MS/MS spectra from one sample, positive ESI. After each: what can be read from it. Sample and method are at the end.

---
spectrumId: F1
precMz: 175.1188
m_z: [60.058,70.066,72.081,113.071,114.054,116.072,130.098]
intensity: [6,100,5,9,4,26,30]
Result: [M+H]+ of C6H14N4O2, probably Arginine, NC(N)=NCCCC(N)C(=O)O. Likely class: Carboxylic acids and derivatives. Elutes at 0.3 min.
Peak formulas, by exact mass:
- 130.098: C5H12N3O+
- 114.054: C5H8NO2+
- 113.071: C5H9N2O+
- 72.081: C4H10N+
- 70.066: C4H8N+
Ranked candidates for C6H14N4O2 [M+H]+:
- 0.83 Arginine, NC(N)=NCCCC(N)C(=O)O
- 0.17 not listed

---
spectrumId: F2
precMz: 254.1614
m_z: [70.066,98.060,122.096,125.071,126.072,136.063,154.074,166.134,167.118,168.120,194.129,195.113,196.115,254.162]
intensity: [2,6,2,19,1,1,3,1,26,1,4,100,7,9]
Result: Tentatively Verpacamide A, NC(N)=NCCCC1NC(=O)C2CCCN2C1=O or a related isomer (C11H19N5O2, [M+H]+). Likely class: Carboxylic acids and derivatives. Elutes at 0.4 min.
Peak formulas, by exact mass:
- 254.162: precursor
- 195.113: C10H15N2O2+
- 194.129: C10H16N3O+
- 167.118: C9H15N2O+
- 125.071: C6H9N2O+
- 98.060: C5H8NO+
Ranked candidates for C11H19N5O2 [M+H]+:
- 0.58 Verpacamide A, NC(N)=NCCCC1NC(=O)C2CCCN2C1=O
- 0.42 not listed

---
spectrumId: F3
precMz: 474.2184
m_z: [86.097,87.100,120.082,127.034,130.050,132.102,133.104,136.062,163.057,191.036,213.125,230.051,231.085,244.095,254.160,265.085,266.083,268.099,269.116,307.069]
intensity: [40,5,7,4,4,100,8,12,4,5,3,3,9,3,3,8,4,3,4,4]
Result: Ion C19H32N5O9+, likely [M+H]+ of C19H31N5O9; structure open. This scan alone may not settle the call. Elutes at 0.5 min.
Peak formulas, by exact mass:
- 132.102: C6H14NO2+
- 86.097: C5H12N+
Ranked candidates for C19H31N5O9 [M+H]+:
- 0.13 CC(C)C(N)C(=O)NC(CC(=O)O)C(=O)NCC(=O)N1CCCC1C(=O)NC(CO)C(=O)O (in silico)
- 0.87 not listed

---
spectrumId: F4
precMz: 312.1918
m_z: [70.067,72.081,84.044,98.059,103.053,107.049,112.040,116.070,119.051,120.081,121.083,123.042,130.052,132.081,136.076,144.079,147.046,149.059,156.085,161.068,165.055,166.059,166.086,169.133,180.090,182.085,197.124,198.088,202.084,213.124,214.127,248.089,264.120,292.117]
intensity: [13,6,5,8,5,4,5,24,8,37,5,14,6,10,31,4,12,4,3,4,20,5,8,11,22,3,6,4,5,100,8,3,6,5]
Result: Likely Val-pro-pro, CC(C)C(N)C(=O)N1CCCC1C(=O)N1CCCC1C(=O)O or a close isomer (C15H25N3O4, [M+H]+). Likely class: Polypeptides. Elutes at 0.6 min.
Peak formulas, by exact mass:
- 213.124: C13H15N3+•
- 202.084: C12H12NO2+
- 169.133: C9H17N2O+
- 166.086: C9H12NO2+
- 136.076: C8H10NO+
- 123.042: C5H5N3O+•
- 120.081: C8H10N+
- 116.070: C5H10NO2+
- 112.040: C5H6NO2+
- 103.053: C8H7+
- 98.059: C5H8NO+
- 84.044: C4H6NO+
- 72.081: C4H10N+
Ranked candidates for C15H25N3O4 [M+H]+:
- 0.71 Val-pro-pro, CC(C)C(N)C(=O)N1CCCC1C(=O)N1CCCC1C(=O)O
- 0.29 not listed

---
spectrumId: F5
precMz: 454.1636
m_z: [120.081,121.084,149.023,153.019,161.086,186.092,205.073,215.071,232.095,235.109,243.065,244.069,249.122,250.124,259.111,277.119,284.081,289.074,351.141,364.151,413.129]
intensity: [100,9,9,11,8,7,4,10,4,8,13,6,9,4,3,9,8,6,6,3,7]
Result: Ion C20H28N3O7S+, likely [M+H]+ of C20H27N3O7S; structure open. Elutes at 3.0 min.
Peak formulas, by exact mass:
- 351.141: C18H23O7+
- 289.074: C12H17O6S+
- 249.122: C13H17N2O3+
- 186.092: C9H16NOS+
- 149.023: C8H5O3+
- 120.081: C8H10N+
Ranked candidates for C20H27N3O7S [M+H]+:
- 0.16 C=CC[S+]([O-])CC(NC(=O)C(Cc1ccccc1)NC(=O)CCC(N)C(=O)O)C(=O)O (in silico)
- 0.84 not listed

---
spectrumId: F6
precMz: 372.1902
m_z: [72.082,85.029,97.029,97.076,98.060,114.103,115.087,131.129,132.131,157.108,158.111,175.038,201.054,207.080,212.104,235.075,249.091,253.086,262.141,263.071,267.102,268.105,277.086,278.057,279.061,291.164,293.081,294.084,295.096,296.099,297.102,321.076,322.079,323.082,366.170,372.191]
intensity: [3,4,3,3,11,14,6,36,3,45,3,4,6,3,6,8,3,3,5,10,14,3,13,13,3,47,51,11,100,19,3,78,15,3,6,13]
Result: By mass alone: 131.129 C5H15N4+, 115.087 C5H11N2O+, 98.060 C5H8NO+. Elutes at 3.2 min.

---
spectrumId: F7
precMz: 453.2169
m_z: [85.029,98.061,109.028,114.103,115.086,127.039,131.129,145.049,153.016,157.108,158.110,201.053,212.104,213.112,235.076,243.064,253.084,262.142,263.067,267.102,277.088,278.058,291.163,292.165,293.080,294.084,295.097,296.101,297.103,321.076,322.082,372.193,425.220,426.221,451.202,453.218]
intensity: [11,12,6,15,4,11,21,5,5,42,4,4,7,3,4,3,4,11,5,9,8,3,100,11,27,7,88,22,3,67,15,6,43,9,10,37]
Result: Precursor loses CO to 425.220, C6H10O5 to 291.163. By mass alone: 131.129 C5H15N4+, 127.039 C6H7O3+, 109.028 C6H5O2+, 85.029 C4H5O2+. Elutes at 3.2 min.

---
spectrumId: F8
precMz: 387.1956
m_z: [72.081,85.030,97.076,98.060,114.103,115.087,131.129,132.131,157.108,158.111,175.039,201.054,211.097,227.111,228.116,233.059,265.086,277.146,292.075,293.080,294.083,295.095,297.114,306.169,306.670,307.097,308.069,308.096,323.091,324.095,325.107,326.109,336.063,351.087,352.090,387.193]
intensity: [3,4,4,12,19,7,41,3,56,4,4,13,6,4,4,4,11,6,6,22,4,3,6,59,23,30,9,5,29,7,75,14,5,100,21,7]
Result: By mass alone: 131.129 C5H15N4+, 115.087 C5H11N2O+, 98.060 C5H8NO+. Elutes at 3.3 min.

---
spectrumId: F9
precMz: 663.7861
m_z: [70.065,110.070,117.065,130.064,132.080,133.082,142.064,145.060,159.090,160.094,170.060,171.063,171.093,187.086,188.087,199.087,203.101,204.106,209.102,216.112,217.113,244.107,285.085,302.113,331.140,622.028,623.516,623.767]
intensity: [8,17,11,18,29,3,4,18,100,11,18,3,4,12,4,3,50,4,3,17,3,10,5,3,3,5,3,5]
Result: By mass alone: 159.090 C10H11N2+, 132.080 C9H10N+, 130.064 C9H8N+, 117.065 C4H9N2O2+, 70.065 C4H8N+. Elutes at 3.9 min.

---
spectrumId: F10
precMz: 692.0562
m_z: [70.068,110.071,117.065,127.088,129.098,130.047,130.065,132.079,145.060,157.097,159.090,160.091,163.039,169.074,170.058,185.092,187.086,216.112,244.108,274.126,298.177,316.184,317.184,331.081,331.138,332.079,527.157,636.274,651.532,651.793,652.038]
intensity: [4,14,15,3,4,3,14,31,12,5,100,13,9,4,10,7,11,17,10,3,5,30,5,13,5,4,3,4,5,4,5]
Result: By mass alone: 159.090 C10H11N2+, 130.065 C9H8N+. Elutes at 4.2 min.

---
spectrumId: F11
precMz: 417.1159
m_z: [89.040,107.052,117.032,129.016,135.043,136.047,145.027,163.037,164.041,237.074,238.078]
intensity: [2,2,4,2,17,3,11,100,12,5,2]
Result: Tentatively O=C(C=Cc1ccc(O)c(O)c1)OCC(O)COC(=O)C=Cc1ccc(O)c(O)c1 or a related isomer (C21H20O9, [M+H]+). Elutes at 4.5 min.
Peak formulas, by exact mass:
- 237.074: C12H13O5+
- 163.037: C9H7O3+
- 145.027: C9H5O2+
- 135.043: C8H7O2+
Ranked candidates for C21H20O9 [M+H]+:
- 0.31 O=C(C=Cc1ccc(O)c(O)c1)OCC(O)COC(=O)C=Cc1ccc(O)c(O)c1
- 0.14 O=C(C=Cc1ccc(O)c(O)c1)OCC(CO)OC(=O)C=Cc1ccc(O)c(O)c1
- 0.55 not listed

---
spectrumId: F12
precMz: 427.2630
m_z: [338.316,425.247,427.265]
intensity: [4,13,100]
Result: Best ion formula, uncertain: C21H40NaO7+. This ion alone may not settle the call. Elutes at 5.0 min.

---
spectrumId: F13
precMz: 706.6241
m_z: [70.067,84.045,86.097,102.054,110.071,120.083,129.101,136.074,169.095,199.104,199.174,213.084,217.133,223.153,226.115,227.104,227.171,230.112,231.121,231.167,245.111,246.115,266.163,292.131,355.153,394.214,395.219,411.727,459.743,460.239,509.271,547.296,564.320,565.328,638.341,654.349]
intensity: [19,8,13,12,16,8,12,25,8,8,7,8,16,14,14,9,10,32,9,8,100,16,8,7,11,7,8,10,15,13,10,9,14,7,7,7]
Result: By mass alone: 102.054 C4H8NO2+, 86.097 C5H12N+, 84.045 C4H6NO+. Elutes at 5.1 min.

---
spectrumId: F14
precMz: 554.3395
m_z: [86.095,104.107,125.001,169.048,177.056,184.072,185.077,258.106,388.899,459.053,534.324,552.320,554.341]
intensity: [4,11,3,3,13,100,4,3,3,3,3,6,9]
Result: Ion C26H53NO9P+, likely [M+H]+ of C26H52NO9P; structure open. Likely class: Glycerophospholipids. Elutes at 5.3 min.
Peak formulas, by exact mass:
- 554.341: precursor
- 184.072: C5H15NO4P+
- 177.056: C13H7N+•
- 104.107: C5H14NO+
Ranked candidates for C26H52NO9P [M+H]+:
- 0.09 CC(=O)OC(COCCCCCCCCCCCCCCCC(=O)O)COP(=O)([O-])OCC[N+](C)(C)C
- 0.91 not listed

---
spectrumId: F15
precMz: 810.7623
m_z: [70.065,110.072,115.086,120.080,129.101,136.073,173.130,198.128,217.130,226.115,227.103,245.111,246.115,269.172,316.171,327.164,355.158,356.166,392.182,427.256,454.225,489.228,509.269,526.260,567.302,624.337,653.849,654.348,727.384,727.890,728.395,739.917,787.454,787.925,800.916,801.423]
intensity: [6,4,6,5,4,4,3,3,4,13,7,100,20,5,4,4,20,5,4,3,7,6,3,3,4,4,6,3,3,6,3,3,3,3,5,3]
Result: By mass alone: 115.086 C5H11N2O+, 70.065 C4H8N+. Elutes at 5.4 min.

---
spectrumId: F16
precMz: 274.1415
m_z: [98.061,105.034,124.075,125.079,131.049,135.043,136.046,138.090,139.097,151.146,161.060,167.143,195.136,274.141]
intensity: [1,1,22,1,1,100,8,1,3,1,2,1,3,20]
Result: [M+H]+ of C16H19NO3, probably Piperamide-C5:1, O=C(C=CCCc1ccc2c(c1)OCO2)N1CCCC1. Likely class: Benzodioxoles. Elutes at 5.5 min.
Peak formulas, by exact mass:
- 274.141: precursor
- 135.043: C8H7O2+ methylenedioxybenzyl or methoxybenzoyl
- 124.075: C7H10NO+ (piece *C=CC(=O)N1CCCC1)
Ranked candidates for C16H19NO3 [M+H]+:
- 0.71 Piperamide-C5:1, O=C(C=CCCc1ccc2c(c1)OCO2)N1CCCC1
- 0.29 not listed

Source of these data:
Source given for the study: food metagenome
Mass spectrometer: maXis
Preparation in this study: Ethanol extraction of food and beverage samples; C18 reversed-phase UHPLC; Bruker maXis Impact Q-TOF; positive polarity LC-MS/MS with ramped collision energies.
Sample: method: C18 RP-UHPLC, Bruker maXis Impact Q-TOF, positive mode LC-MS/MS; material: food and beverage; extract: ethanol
Title: Global Foodomics dataset 3500
Accession: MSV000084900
